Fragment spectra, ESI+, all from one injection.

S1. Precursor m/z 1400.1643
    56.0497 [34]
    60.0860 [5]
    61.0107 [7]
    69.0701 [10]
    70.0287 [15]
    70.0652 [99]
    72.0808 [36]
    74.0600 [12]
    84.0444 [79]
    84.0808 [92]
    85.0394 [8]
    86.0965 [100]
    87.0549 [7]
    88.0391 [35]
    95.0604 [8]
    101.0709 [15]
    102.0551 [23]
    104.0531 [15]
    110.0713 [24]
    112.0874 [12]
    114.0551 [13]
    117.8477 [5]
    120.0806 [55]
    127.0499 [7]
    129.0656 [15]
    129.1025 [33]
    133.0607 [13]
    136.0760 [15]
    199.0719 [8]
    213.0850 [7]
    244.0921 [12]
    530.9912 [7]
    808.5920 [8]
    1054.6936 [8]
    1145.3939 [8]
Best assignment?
Low-mass fragments fit 136.0760 C8H10NO+, 129.1025 C6H13N2O+, 129.0656 C5H9N2O2+, 127.0499 C5H7N2O2+, 120.0806 C8H10N+, 114.0551 C5H8NO2+, 112.0874 C5H10N3+, 110.0713 C5H8N3+, 102.0551 C4H8NO2+, 101.0709 C4H9N2O+, 95.0604 C5H7N2+, 88.0391 C3H6NO2+, 87.0549 C3H7N2O+, 86.0965 C5H12N+, 85.0394 C3H5N2O+, 84.0808 C5H10N+, 84.0444 C4H6NO+, 74.0600 C3H8NO+, 72.0808 C4H10N+, 70.0652 C4H8N+, 70.0287 C3H4NO+, 69.0701 C5H9+, 56.0497 C3H6N+. Observed at 5.1 min.

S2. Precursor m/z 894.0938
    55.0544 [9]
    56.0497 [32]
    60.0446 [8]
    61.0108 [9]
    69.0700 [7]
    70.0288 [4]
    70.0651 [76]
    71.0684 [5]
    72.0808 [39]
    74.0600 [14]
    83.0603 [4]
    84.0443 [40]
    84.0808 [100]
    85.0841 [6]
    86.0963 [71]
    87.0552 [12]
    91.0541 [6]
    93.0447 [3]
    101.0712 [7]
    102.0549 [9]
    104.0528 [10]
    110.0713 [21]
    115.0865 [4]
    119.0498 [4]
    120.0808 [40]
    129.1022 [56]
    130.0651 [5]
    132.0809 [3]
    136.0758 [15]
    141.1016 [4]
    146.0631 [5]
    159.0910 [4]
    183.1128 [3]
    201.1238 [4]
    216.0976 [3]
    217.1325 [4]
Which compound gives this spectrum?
Low-mass fragments fit 136.0758 C8H10NO+, 129.1022 C6H13N2O+, 120.0808 C8H10N+, 110.0713 C5H8N3+, 102.0549 C4H8NO2+, 101.0712 C4H9N2O+, 91.0541 C7H7+, 87.0552 C3H7N2O+, 86.0963 C5H12N+, 84.0808 C5H10N+, 84.0443 C4H6NO+, 74.0600 C3H8NO+, 72.0808 C4H10N+, 70.0651 C4H8N+, 69.0700 C5H9+, 60.0446 C2H6NO+, 56.0497 C3H6N+, 55.0544 C4H7+. Observed at 5.3 min.

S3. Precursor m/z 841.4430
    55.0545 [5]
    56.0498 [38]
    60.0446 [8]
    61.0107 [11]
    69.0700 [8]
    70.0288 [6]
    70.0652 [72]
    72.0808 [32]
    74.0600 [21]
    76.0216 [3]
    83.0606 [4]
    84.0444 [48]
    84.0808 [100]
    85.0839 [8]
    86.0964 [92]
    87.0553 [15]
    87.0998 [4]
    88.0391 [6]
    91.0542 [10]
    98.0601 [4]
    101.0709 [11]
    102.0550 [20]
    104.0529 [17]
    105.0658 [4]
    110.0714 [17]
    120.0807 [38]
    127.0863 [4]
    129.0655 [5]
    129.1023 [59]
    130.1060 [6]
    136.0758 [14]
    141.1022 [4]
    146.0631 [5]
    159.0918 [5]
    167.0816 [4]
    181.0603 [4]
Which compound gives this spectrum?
Low-mass fragments fit 136.0758 C8H10NO+, 129.1023 C6H13N2O+, 120.0807 C8H10N+, 110.0714 C5H8N3+, 102.0550 C4H8NO2+, 101.0709 C4H9N2O+, 91.0542 C7H7+, 88.0391 C3H6NO2+, 87.0553 C3H7N2O+, 86.0964 C5H12N+, 84.0808 C5H10N+, 84.0444 C4H6NO+, 74.0600 C3H8NO+, 72.0808 C4H10N+, 70.0652 C4H8N+, 70.0288 C3H4NO+, 69.0700 C5H9+, 60.0446 C2H6NO+, 56.0498 C3H6N+, 55.0545 C4H7+. Observed at 5.2 min.

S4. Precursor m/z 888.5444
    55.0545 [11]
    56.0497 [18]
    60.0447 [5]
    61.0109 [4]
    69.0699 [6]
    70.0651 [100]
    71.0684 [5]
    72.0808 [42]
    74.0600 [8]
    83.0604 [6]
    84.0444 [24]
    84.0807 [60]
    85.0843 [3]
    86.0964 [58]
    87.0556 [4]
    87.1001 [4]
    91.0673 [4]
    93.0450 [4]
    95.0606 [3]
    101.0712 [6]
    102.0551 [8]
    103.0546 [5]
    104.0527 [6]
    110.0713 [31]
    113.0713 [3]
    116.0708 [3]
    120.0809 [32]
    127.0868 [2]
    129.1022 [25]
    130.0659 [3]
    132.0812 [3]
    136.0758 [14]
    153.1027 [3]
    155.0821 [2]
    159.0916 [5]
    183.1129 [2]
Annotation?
Low-mass fragments fit 159.0916 C10H11N2+, 136.0758 C8H10NO+, 129.1022 C6H13N2O+, 120.0809 C8H10N+, 110.0713 C5H8N3+, 102.0551 C4H8NO2+, 101.0712 C4H9N2O+, 86.0964 C5H12N+, 84.0807 C5H10N+, 84.0444 C4H6NO+, 83.0604 C4H7N2+, 74.0600 C3H8NO+, 72.0808 C4H10N+, 70.0651 C4H8N+, 69.0699 C5H9+, 56.0497 C3H6N+, 55.0545 C4H7+. Observed at 5.2 min.

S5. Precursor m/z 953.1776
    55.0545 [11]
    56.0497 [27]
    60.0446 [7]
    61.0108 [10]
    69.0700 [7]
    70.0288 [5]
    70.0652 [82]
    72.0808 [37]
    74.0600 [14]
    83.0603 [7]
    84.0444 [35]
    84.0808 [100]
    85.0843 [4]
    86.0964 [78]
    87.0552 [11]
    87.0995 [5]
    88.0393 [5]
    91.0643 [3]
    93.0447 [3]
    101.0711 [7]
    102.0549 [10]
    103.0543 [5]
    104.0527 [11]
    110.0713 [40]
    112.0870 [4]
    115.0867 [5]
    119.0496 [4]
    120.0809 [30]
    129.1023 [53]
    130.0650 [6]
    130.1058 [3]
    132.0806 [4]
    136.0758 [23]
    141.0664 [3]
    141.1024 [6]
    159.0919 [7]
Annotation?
Low-mass fragments fit 159.0919 C10H11N2+, 141.1024 C7H13N2O+, 136.0758 C8H10NO+, 130.0650 C9H8N+, 129.1023 C6H13N2O+, 120.0809 C8H10N+, 110.0713 C5H8N3+, 102.0549 C4H8NO2+, 101.0711 C4H9N2O+, 87.0552 C3H7N2O+, 86.0964 C5H12N+, 84.0808 C5H10N+, 84.0444 C4H6NO+, 83.0603 C4H7N2+, 74.0600 C3H8NO+, 72.0808 C4H10N+, 70.0652 C4H8N+, 69.0700 C5H9+, 60.0446 C2H6NO+, 56.0497 C3H6N+, 55.0545 C4H7+. Observed at 5.2 min.

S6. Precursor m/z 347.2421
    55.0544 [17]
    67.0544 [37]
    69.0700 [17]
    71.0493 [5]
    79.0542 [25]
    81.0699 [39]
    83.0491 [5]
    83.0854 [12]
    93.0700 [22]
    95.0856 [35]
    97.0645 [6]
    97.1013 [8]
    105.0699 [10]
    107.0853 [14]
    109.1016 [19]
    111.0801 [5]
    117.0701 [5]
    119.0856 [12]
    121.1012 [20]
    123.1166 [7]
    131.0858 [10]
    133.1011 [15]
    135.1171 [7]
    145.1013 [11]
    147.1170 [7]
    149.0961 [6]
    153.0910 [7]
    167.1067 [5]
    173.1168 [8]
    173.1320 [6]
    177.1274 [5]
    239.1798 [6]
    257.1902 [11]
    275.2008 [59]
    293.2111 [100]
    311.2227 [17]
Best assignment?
Ion C18H35O6+, likely [M+H]+ of C18H34O6; structure open. Class: Fatty Acyls. Estimated probability 0.97. Observed at 5.4 min.
Chance of each structure for C18H34O6 [M+H]+: Phloionic acid, O=C(O)CCCCCCCC(O)C(O)CCCCCCCC(=O)O 0.30 | not listed 0.70
Fragment ions: 55.0544 C4H7+ | 67.0544 C5H7+ | 69.0700 C5H9+ | 71.0493 C4H7O+ | 79.0542 C6H7+ | 81.0699 C6H9+ | 83.0491 C5H7O+ | 83.0854 C6H11+ | 93.0700 C7H9+ | 95.0856 C7H11+ | 97.0645 C6H9O+ | 97.1013 C7H13+ | 105.0699 C8H9+ | 107.0853 C8H11+ | 109.1016 C8H13+ | 111.0801 C7H11O+ | 117.0701 C9H9+ | 119.0856 C9H11+ | 121.1012 C9H13+ | 123.1166 C9H15+ | 131.0858 C10H11+ | 133.1011 C10H13+ | 135.1171 C10H15+ | 145.1013 C11H13+ | 147.1170 C11H15+ | 149.0961 C10H13O+ | 153.0910 C9H13O2+ | 167.1067 C10H15O2+ | 173.1168 C9H17O3+ | 173.1320 C13H17+ | 177.1274 C12H17O+ | 257.1902 C18H25O+ (loss of H10O5) | 275.2008 C18H27O2+ (loss of H8O4) | 293.2111 C18H29O3+ (loss of 3 H2O) | 311.2227 C18H31O4+ (loss of 2 H2O)

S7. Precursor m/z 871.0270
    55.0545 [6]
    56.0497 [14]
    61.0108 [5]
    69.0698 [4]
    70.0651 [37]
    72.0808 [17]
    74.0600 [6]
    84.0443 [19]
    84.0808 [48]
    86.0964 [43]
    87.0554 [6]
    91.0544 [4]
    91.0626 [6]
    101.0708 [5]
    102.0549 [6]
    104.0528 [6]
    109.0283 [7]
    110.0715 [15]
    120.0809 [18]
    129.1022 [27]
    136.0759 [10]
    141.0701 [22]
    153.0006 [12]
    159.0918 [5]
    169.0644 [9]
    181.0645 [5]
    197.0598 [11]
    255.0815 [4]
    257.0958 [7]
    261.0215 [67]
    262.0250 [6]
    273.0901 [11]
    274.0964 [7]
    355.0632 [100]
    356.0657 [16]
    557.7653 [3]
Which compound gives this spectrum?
Low-mass fragments fit 141.0701 C11H9+, 136.0759 C8H10NO+, 129.1022 C6H13N2O+, 120.0809 C8H10N+, 110.0715 C5H8N3+, 109.0283 C6H5O2+, 102.0549 C4H8NO2+, 101.0708 C4H9N2O+, 87.0554 C3H7N2O+, 86.0964 C5H12N+, 84.0808 C5H10N+, 84.0443 C4H6NO+, 74.0600 C3H8NO+, 72.0808 C4H10N+, 70.0651 C4H8N+, 56.0497 C3H6N+, 55.0545 C4H7+. Observed at 5.3 min.

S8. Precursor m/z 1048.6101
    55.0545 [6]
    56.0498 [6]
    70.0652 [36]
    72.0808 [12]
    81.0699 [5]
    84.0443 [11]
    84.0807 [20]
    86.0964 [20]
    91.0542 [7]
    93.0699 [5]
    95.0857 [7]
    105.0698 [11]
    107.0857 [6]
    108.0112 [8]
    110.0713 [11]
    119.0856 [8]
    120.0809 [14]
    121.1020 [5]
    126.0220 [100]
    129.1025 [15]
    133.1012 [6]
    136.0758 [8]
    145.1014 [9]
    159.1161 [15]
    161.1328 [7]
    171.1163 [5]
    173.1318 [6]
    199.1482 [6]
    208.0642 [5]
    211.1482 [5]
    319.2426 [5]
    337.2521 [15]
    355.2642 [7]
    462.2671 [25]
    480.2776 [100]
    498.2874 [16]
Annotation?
Low-mass fragments fit 161.1328 C12H17+, 145.1014 C11H13+, 136.0758 C8H10NO+, 133.1012 C10H13+, 129.1025 C6H13N2O+, 120.0809 C8H10N+, 119.0856 C9H11+, 110.0713 C5H8N3+, 107.0857 C8H11+, 105.0698 C8H9+, 95.0857 C7H11+, 93.0699 C7H9+, 91.0542 C7H7+, 86.0964 C5H12N+, 84.0807 C5H10N+, 84.0443 C4H6NO+, 72.0808 C4H10N+, 70.0652 C4H8N+, 56.0498 C3H6N+, 55.0545 C4H7+. Observed at 5.2 min.

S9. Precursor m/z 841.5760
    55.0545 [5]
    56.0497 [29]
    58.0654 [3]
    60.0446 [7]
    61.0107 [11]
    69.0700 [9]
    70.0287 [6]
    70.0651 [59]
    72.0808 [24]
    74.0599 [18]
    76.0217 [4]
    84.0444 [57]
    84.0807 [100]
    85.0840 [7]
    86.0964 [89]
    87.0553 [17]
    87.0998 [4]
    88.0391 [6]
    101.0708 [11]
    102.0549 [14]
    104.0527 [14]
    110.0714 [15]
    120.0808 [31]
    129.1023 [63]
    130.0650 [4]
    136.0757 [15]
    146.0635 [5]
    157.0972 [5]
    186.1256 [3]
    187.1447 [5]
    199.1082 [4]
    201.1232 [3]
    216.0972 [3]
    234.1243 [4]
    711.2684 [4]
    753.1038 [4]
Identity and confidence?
Low-mass fragments fit 136.0757 C8H10NO+, 129.1023 C6H13N2O+, 120.0808 C8H10N+, 110.0714 C5H8N3+, 102.0549 C4H8NO2+, 101.0708 C4H9N2O+, 88.0391 C3H6NO2+, 87.0553 C3H7N2O+, 86.0964 C5H12N+, 84.0807 C5H10N+, 84.0444 C4H6NO+, 74.0599 C3H8NO+, 72.0808 C4H10N+, 70.0651 C4H8N+, 70.0287 C3H4NO+, 69.0700 C5H9+, 60.0446 C2H6NO+, 56.0497 C3H6N+, 55.0545 C4H7+. Observed at 5.3 min.

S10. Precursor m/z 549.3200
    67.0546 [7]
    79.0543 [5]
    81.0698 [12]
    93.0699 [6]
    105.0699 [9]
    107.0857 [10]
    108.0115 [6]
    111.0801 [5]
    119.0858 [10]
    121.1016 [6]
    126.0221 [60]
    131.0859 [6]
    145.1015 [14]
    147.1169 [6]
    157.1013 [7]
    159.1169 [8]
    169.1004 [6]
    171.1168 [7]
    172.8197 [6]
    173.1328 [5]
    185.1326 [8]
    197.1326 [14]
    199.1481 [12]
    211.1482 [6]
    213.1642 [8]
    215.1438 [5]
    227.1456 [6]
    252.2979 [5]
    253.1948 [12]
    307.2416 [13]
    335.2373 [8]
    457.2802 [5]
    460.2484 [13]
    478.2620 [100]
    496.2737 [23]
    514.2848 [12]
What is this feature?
[M+NH4]+ of C26H45NO8S; a weak lead is CC(CC(O)C(=O)NCCS(=O)(=O)O)C1CCC2C3C(O)CC4CC(O)CCC4(C)C3CC(O)C12C or something close to it. Class: Steroids and steroid derivatives. Estimated probability 0.51. Observed at 5.4 min.
Chance of each structure for C26H45NO8S [M+NH4]+: CC(CC(O)C(=O)NCCS(=O)(=O)O)C1CCC2C3C(O)CC4CC(O)CCC4(C)C3CC(O)C12C 0.25 | CC(CC(O)C(=O)NCCS(=O)(=O)O)C1CC(O)C2C3C(O)CC4CC(O)CCC4(C)C3CCC12C 0.07 | not listed 0.68
Fragment ions: 67.0546 C5H7+ | 79.0543 C6H7+ | 81.0698 C6H9+ | 93.0699 C7H9+ | 105.0699 C8H9+ | 107.0857 C8H11+ | 108.0115 C2H6NO2S+ | 111.0801 C7H11O+ | 119.0858 C9H11+ | 121.1016 C9H13+ | 126.0221 C2H8NO3S+ | 131.0859 C10H11+ | 145.1015 C11H13+ | 147.1169 C11H15+ | 157.1013 C12H13+ | 159.1169 C12H15+ | 169.1004 C13H13+ | 171.1168 C13H15+ | 173.1328 C13H17+ | 185.1326 C14H17+ | 197.1326 C15H17+ | 199.1481 C15H19+ | 211.1482 C16H19+ | 213.1642 C16H21+ | 215.1438 C15H19O+ | 227.1456 C13H23OS+ | 253.1948 C19H25+ | 457.2802 C24H41O8+ (loss of C2H8N2S) | 460.2484 C23H40O7S+• | 478.2620 C26H40NO5S+ (loss of H9NO3) | 496.2737 C26H42NO6S+ (loss of 2 H2O + NH3) | 514.2848 C26H44NO7S+ (loss of H2O + NH3)

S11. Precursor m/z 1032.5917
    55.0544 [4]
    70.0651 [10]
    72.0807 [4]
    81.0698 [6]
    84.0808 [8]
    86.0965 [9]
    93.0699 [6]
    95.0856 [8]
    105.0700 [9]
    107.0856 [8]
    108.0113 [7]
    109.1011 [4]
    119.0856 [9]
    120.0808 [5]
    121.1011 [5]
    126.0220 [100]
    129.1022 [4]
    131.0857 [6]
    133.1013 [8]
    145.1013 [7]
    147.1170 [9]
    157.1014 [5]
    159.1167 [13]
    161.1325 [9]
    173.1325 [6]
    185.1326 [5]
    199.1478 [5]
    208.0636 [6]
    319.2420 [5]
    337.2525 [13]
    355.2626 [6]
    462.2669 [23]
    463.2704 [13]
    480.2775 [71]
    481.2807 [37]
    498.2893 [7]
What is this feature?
Composition C52H91N2O14S2+; not identified further. What was isolated is the M+1 isotope of that ion. Estimated probability 0.91. Observed at 5.2 min.

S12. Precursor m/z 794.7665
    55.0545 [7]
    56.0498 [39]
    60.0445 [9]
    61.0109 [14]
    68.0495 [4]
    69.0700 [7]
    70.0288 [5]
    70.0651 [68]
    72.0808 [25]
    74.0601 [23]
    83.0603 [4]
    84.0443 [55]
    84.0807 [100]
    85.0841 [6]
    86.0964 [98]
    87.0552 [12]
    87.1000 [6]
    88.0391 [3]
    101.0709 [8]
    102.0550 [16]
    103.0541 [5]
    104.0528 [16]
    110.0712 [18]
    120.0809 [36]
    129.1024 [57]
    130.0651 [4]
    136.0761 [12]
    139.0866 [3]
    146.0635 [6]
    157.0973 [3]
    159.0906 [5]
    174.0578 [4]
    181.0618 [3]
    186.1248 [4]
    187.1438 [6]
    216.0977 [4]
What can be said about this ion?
Low-mass fragments fit 136.0761 C8H10NO+, 129.1024 C6H13N2O+, 120.0809 C8H10N+, 110.0712 C5H8N3+, 102.0550 C4H8NO2+, 101.0709 C4H9N2O+, 87.0552 C3H7N2O+, 86.0964 C5H12N+, 84.0807 C5H10N+, 84.0443 C4H6NO+, 74.0601 C3H8NO+, 72.0808 C4H10N+, 70.0651 C4H8N+, 69.0700 C5H9+, 60.0445 C2H6NO+, 56.0498 C3H6N+, 55.0545 C4H7+. Observed at 5.1 min.

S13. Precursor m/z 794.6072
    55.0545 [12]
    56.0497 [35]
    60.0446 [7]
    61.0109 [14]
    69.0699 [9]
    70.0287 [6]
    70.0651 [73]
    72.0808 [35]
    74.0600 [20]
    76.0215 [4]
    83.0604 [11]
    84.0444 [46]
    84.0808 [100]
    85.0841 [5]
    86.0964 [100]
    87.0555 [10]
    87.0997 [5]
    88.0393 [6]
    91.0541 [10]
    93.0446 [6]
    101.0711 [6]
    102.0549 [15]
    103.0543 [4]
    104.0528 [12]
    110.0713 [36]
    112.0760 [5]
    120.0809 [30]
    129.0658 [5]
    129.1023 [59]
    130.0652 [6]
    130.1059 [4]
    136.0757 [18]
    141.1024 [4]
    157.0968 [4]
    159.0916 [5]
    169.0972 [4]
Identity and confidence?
Low-mass fragments fit 159.0916 C10H11N2+, 136.0757 C8H10NO+, 130.0652 C9H8N+, 129.1023 C6H13N2O+, 120.0809 C8H10N+, 110.0713 C5H8N3+, 102.0549 C4H8NO2+, 101.0711 C4H9N2O+, 93.0446 C5H5N2+, 91.0541 C7H7+, 88.0393 C3H6NO2+, 87.0555 C3H7N2O+, 86.0964 C5H12N+, 84.0808 C5H10N+, 84.0444 C4H6NO+, 83.0604 C4H7N2+, 74.0600 C3H8NO+, 72.0808 C4H10N+, 70.0651 C4H8N+, 70.0287 C3H4NO+, 69.0699 C5H9+, 60.0446 C2H6NO+, 56.0497 C3H6N+, 55.0545 C4H7+. Observed at 5.2 min.

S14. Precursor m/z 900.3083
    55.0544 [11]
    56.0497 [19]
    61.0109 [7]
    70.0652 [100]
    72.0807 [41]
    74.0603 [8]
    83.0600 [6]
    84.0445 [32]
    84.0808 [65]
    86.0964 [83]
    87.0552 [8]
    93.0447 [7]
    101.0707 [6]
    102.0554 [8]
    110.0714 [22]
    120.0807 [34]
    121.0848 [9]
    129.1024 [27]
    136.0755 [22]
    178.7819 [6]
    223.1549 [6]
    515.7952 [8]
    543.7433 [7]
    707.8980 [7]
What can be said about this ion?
Ion formula probably C48H51KN3O12+. Another ion of the same compound would help confirm this. Estimated probability 0.83. Observed at 5.4 min.
Fragment ions: 55.0544 C4H7+ | 56.0497 C3H6N+ | 70.0652 C4H8N+ | 72.0807 C4H10N+ | 74.0603 C3H8NO+ | 83.0600 C4H7N2+ | 84.0445 C4H6NO+ | 84.0808 C5H10N+ | 86.0964 C5H12N+ | 87.0552 C3H7N2O+ | 93.0447 C5H5N2+ | 101.0707 C4H9N2O+ | 102.0554 C4H8NO2+ | 110.0714 C5H8N3+ | 120.0807 C8H10N+ | 129.1024 C6H13N2O+ | 136.0755 C8H10NO+ | 223.1549 C10H23O5+

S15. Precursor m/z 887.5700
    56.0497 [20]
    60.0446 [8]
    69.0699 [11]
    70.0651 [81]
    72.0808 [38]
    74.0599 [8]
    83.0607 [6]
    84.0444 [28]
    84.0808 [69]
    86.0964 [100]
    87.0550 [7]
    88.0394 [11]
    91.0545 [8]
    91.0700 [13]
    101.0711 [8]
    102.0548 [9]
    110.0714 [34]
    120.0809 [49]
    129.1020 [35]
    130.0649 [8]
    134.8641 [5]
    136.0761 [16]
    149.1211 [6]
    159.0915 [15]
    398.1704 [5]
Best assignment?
Low-mass fragments fit 159.0915 C10H11N2+, 136.0761 C8H10NO+, 130.0649 C9H8N+, 129.1020 C6H13N2O+, 120.0809 C8H10N+, 110.0714 C5H8N3+, 102.0548 C4H8NO2+, 101.0711 C4H9N2O+, 91.0545 C7H7+, 88.0394 C3H6NO2+, 87.0550 C3H7N2O+, 86.0964 C5H12N+, 84.0808 C5H10N+, 84.0444 C4H6NO+, 83.0607 C4H7N2+, 74.0599 C3H8NO+, 72.0808 C4H10N+, 70.0651 C4H8N+, 69.0699 C5H9+, 60.0446 C2H6NO+, 56.0497 C3H6N+. Observed at 5.3 min.

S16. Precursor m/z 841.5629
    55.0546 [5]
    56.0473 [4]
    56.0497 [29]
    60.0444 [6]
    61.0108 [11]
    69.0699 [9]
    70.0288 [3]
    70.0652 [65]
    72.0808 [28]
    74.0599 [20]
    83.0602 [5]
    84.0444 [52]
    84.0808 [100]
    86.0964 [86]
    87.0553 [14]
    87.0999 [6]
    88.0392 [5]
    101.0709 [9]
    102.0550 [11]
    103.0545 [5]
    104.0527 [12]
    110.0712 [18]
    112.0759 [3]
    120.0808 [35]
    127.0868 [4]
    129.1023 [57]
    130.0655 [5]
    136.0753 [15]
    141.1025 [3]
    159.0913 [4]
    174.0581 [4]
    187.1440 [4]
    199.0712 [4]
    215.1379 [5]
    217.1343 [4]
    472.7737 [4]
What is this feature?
Low-mass fragments fit 136.0753 C8H10NO+, 130.0655 C9H8N+, 129.1023 C6H13N2O+, 120.0808 C8H10N+, 110.0712 C5H8N3+, 102.0550 C4H8NO2+, 101.0709 C4H9N2O+, 87.0553 C3H7N2O+, 86.0964 C5H12N+, 84.0808 C5H10N+, 84.0444 C4H6NO+, 83.0602 C4H7N2+, 74.0599 C3H8NO+, 72.0808 C4H10N+, 70.0652 C4H8N+, 69.0699 C5H9+, 60.0444 C2H6NO+, 56.0497 C3H6N+. Observed at 5.3 min.

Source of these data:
Sample origin: Mus musculus
Mass spectrometer: Q Exactive
Study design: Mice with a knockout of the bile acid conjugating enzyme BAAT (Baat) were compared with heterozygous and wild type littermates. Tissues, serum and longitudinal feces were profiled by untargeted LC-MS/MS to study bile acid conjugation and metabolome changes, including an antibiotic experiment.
Sample: material: ileum; extract: 70% methanol
Data set: BAAT knockout mouse metabolome
Tags: Mouse, bile acid, BAAT
MassIVE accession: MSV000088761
